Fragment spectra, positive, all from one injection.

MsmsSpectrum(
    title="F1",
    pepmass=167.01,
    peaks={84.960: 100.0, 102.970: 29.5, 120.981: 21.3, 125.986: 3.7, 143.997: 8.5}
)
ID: Likely calcium adduct ion: CaC3H8N2O2Na+. Confidence 0.86. Eluted at 539 s.

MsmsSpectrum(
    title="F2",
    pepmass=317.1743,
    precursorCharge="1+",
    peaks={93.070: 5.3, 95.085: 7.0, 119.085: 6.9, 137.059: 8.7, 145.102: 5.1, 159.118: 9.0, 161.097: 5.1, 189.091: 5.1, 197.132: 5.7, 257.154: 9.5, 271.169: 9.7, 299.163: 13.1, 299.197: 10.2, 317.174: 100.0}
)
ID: Fragments with one fitting formula: 119.085 C9H11+, 95.085 C7H11+, 93.070 C7H9+. Eluted at 545 s.

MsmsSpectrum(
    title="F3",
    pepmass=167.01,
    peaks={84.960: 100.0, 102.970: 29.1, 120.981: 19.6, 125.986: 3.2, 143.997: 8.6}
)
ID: Likely calcium adduct ion: CaC3H8N2O2Na+. Confidence 0.86. Eluted at 546 s.

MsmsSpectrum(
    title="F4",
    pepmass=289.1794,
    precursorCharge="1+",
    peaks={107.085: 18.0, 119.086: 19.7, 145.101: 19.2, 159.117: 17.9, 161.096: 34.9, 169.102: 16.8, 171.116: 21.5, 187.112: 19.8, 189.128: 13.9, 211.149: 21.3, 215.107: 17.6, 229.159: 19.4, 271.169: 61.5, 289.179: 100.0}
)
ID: Fragments with one fitting formula: 171.116 C13H15+, 169.102 C13H13+, 119.086 C9H11+, 107.085 C8H11+. Eluted at 550 s.

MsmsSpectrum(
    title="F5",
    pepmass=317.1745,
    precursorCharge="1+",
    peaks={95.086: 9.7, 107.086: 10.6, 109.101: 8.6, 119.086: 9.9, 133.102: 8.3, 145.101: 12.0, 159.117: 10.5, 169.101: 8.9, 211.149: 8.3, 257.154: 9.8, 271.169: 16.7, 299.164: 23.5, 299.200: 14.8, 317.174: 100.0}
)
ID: Fragments with one fitting formula: 169.101 C13H13+, 119.086 C9H11+, 109.101 C8H13+, 107.086 C8H11+, 95.086 C7H11+. Eluted at 551 s.

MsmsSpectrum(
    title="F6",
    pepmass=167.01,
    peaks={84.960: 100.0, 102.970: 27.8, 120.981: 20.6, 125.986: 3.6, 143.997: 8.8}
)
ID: Likely calcium adduct ion: CaC3H8N2O2Na+. Confidence 0.86. Eluted at 552 s.

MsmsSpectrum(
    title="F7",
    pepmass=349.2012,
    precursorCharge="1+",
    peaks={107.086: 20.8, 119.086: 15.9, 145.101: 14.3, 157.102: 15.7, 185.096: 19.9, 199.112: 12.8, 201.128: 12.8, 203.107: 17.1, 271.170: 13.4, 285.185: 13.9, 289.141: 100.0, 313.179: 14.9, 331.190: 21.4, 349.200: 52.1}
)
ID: Fragments with one fitting formula: 119.086 C9H11+, 107.086 C8H11+. Eluted at 552 s.

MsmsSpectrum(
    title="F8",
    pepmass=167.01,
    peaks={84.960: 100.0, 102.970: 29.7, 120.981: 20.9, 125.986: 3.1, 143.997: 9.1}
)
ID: Likely calcium adduct ion: CaC3H8N2O2Na+. Confidence 0.86. Eluted at 557 s.

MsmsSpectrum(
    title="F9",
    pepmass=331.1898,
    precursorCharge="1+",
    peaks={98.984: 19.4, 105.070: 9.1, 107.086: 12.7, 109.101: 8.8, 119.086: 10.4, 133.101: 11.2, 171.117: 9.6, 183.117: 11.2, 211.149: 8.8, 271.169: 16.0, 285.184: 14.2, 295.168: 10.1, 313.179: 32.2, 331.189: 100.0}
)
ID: Fragments with one fitting formula: 171.117 C13H15+, 119.086 C9H11+, 109.101 C8H13+, 107.086 C8H11+, 105.070 C8H9+. Eluted at 561 s.

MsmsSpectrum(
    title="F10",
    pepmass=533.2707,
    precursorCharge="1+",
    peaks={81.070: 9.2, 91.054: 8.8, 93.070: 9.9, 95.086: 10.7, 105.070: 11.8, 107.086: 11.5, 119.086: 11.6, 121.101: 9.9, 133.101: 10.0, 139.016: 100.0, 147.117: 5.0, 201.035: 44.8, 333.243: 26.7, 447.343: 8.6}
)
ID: Fragments with one fitting formula: 147.117 C11H15+, 121.101 C9H13+, 119.086 C9H11+, 107.086 C8H11+, 105.070 C8H9+, 95.086 C7H11+, 93.070 C7H9+, 91.054 C7H7+, 81.070 C6H9+. Eluted at 564 s.

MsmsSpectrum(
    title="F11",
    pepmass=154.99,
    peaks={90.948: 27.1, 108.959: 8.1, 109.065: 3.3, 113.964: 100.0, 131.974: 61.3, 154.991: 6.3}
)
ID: Likely iron adduct ion: FeC4H7N2O+. Confidence 0.92. Eluted at 570 s.

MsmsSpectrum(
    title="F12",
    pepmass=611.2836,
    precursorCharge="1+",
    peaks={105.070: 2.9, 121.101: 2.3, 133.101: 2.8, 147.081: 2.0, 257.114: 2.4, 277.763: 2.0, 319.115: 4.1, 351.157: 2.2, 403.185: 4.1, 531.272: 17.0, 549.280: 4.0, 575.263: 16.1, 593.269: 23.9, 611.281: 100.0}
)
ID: Fragments with one fitting formula: 121.101 C9H13+, 105.070 C8H9+. Eluted at 575 s.

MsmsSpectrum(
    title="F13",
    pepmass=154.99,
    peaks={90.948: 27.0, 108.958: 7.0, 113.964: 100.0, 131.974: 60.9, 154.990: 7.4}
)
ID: Likely iron adduct ion: FeC4H7N2O+. Confidence 0.92. Eluted at 576 s.

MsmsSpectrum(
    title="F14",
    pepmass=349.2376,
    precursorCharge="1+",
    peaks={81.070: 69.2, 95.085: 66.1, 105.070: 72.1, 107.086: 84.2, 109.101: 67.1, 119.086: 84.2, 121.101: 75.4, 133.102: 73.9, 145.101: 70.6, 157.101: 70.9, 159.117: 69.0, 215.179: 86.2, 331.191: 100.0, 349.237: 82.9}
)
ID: Fragments with one fitting formula: 121.101 C9H13+, 119.086 C9H11+, 109.101 C8H13+, 107.086 C8H11+, 105.070 C8H9+, 95.085 C7H11+, 81.070 C6H9+. Eluted at 579 s.

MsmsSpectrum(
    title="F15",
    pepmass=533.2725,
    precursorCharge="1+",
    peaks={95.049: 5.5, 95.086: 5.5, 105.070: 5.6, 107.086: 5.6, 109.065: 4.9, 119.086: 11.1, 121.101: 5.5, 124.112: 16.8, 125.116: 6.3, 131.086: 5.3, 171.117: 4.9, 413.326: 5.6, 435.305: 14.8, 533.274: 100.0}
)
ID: Fragments with one fitting formula: 171.117 C13H15+, 131.086 C10H11+, 124.112 C8H14N+, 121.101 C9H13+, 119.086 C9H11+, 109.065 C7H9O+, 107.086 C8H11+, 105.070 C8H9+, 95.086 C7H11+, 95.049 C6H7O+. Eluted at 580 s.

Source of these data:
Source given for the study: environmental samples
Mass spectrometer: Q Exactive
Study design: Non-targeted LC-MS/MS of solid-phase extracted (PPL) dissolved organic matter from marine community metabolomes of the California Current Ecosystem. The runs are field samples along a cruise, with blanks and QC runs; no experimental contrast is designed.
This injection: method: C18 reverse phase, positive ESI, Q Exactive; latitude and longitude as deposited: 34.85 N, 121.48 W; extract: PPL solid-phase extraction, methanol elution; material: seawater dissolved organic matter
Title: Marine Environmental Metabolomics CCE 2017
